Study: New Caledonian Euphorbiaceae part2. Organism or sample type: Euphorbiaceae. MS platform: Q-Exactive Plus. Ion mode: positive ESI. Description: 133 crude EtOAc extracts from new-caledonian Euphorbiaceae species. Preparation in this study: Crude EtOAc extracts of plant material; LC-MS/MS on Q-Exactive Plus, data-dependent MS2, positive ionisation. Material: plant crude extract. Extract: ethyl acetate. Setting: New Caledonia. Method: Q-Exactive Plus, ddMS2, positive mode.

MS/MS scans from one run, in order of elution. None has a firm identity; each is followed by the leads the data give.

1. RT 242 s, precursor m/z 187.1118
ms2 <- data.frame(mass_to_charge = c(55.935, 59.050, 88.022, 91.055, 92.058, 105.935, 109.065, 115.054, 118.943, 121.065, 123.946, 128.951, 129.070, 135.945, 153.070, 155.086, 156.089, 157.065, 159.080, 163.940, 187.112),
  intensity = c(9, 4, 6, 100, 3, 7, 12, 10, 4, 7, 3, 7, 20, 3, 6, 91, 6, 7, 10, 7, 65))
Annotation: Low-mass fragments fit 159.080 C11H11O+, 155.086 C12H11+, 129.070 C10H9+, 109.065 C7H9O+, 91.055 C7H7+. Commonly read as 91.055 (benzyl or tropylium), though other structures fit.

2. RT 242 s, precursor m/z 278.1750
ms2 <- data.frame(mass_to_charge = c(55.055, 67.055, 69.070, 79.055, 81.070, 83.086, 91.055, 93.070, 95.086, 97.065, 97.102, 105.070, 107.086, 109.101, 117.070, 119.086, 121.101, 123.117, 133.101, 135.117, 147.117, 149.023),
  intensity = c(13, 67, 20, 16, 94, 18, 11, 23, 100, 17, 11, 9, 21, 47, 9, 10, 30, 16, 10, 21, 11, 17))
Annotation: Low-mass fragments fit 109.101 C8H13+, 107.086 C8H11+, 95.086 C7H11+, 93.070 C7H9+, 81.070 C6H9+.

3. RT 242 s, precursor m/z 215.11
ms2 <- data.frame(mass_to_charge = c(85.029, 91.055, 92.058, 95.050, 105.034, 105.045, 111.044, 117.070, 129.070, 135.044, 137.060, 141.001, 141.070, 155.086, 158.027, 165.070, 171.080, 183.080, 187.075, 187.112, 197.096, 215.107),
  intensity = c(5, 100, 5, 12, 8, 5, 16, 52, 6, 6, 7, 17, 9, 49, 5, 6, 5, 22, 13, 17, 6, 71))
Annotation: Low-mass fragments fit 111.044 C6H7O2+, 95.050 C6H7O+, 85.029 C4H5O2+.

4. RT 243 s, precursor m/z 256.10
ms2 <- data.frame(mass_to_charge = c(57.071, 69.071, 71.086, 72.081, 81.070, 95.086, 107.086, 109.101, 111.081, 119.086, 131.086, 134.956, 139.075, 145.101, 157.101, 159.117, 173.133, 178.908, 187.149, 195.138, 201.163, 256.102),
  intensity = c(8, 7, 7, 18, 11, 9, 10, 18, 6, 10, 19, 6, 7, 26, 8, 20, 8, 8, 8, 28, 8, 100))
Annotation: Low-mass fragments fit 159.117 C12H15+, 145.101 C11H13+, 131.086 C10H11+, 109.101 C8H13+, 81.070 C6H9+.

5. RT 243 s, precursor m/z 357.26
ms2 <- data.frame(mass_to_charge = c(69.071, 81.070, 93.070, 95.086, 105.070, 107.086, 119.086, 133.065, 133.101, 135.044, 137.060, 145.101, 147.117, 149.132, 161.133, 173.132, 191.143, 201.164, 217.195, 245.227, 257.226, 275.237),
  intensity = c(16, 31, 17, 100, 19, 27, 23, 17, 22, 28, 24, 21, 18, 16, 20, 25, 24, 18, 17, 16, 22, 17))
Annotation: Low-mass fragments fit 173.132 C13H17+, 119.086 C9H11+, 107.086 C8H11+, 95.086 C7H11+, 81.070 C6H9+.

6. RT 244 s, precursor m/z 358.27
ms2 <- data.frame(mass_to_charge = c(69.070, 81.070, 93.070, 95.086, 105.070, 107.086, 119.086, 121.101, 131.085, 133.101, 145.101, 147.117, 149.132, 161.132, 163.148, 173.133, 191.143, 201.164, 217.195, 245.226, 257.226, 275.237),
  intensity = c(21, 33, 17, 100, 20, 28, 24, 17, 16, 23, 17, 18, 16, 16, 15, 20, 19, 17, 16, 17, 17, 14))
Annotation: Low-mass fragments fit 119.086 C9H11+, 107.086 C8H11+, 95.086 C7H11+, 81.070 C6H9+, 69.070 C5H9+.

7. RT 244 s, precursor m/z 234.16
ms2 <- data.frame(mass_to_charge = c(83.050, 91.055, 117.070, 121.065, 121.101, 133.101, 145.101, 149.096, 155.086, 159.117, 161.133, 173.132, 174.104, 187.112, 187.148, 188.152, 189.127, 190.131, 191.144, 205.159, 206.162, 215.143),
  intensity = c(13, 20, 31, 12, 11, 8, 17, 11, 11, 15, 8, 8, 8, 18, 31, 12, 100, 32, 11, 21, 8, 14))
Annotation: Low-mass fragments fit 159.117 C12H15+, 145.101 C11H13+, 117.070 C9H9+, 91.055 C7H7+, 83.050 C5H7O+. Commonly read as 91.055 (benzyl or tropylium), though other structures fit.

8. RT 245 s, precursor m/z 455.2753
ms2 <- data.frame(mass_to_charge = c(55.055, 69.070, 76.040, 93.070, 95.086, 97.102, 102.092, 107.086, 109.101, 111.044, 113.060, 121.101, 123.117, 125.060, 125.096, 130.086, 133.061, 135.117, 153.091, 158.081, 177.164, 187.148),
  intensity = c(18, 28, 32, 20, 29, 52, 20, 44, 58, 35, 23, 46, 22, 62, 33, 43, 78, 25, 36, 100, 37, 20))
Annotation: Low-mass fragments fit 158.081 C7H12NO3+, 125.060 C7H9O2+, 109.101 C8H13+, 107.086 C8H11+, 97.102 C7H13+.

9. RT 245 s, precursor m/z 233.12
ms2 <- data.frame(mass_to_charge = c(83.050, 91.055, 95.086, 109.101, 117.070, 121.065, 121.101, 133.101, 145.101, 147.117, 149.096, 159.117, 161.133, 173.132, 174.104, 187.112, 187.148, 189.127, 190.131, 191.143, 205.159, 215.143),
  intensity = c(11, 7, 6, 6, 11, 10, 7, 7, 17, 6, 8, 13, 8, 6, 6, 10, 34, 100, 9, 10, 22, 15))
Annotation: Low-mass fragments fit 109.101 C8H13+, 95.086 C7H11+, 83.050 C5H7O+.

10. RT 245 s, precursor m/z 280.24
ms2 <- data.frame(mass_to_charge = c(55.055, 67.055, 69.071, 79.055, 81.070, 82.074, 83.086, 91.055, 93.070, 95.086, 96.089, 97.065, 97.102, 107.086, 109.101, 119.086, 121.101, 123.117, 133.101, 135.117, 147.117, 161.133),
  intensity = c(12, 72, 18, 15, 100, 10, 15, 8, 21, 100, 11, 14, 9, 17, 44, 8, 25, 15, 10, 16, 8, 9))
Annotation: Low-mass fragments fit 109.101 C8H13+, 107.086 C8H11+, 95.086 C7H11+, 93.070 C7H9+, 81.070 C6H9+.

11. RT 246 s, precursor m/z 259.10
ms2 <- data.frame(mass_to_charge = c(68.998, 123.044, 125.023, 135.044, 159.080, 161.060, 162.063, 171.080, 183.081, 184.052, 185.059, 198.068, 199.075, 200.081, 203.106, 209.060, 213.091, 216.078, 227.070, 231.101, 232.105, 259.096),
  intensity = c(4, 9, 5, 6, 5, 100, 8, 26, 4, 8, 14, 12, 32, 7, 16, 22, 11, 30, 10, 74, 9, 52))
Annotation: Likely calcium adduct ion: CaC14H19O2+. Estimated probability 0.63.

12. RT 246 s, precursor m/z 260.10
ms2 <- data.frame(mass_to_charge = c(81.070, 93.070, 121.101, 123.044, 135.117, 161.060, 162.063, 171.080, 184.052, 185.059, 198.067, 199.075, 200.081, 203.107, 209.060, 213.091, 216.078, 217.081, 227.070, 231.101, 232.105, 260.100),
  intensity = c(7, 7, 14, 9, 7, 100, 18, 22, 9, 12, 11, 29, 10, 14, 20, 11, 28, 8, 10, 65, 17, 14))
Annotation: [M+H]+ of C15H14O4; best candidate, uncertain: Yangonin, COc1ccc(C=Cc2cc(OC)cc(=O)o2)cc1. What was isolated is the M+1 isotope of that ion. Estimated probability 0.69.

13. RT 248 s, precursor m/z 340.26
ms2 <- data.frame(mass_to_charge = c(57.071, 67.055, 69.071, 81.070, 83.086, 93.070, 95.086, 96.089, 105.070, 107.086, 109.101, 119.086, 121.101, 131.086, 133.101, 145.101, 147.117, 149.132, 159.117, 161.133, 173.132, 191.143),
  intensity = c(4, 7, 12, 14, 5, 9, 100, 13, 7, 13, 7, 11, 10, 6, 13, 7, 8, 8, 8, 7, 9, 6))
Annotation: Low-mass fragments fit 173.132 C13H17+, 119.086 C9H11+, 107.086 C8H11+, 95.086 C7H11+, 81.070 C6H9+.

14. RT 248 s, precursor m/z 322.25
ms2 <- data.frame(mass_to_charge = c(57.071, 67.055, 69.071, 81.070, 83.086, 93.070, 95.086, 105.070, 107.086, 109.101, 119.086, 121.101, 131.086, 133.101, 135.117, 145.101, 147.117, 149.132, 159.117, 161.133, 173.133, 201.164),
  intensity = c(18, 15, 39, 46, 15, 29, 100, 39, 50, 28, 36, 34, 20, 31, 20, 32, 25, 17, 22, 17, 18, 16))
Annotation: Low-mass fragments fit 107.086 C8H11+, 105.070 C8H9+, 95.086 C7H11+, 81.070 C6H9+, 69.071 C5H9+.

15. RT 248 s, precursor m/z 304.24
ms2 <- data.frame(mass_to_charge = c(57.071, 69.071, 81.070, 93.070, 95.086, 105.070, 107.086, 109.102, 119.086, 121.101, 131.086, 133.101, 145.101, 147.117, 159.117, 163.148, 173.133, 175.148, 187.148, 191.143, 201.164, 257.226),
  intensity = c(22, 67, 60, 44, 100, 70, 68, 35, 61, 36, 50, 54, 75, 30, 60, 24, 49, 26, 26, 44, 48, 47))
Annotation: Low-mass fragments fit 145.101 C11H13+, 107.086 C8H11+, 105.070 C8H9+, 95.086 C7H11+, 69.071 C5H9+.
